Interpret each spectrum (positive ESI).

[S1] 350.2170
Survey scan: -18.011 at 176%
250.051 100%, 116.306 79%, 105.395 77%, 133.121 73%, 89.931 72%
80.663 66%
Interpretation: Tentative composition C16H32NO7+. This ion alone may not settle the call. Some main peaks are unassigned, so the spectrum may be mixed. tR 584 s. Energy setting: 30.

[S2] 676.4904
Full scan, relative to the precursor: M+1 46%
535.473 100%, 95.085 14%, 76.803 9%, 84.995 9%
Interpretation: Ion formula C36H71NO8P+; adduct and structure open. tR 584 s. Energy setting: 30.

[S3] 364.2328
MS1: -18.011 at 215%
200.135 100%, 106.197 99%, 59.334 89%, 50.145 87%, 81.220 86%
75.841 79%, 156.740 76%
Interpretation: Tentative composition C17H34NO7+. This ion alone may not settle the call. Some main peaks are unassigned, so the spectrum may be mixed. tR 585 s. Energy setting: 30.

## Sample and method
Source: Caenorhabditis elegans
Acquired on: Thermo Orbitrap ID-X Tribrid
Material: whole worms (day 1 adults)
Medium: NGM plates with OP50, 51 mM NaCl
Genotype: wild type
Time: day 1 adult
Method: positive mode lipidomics, C18
This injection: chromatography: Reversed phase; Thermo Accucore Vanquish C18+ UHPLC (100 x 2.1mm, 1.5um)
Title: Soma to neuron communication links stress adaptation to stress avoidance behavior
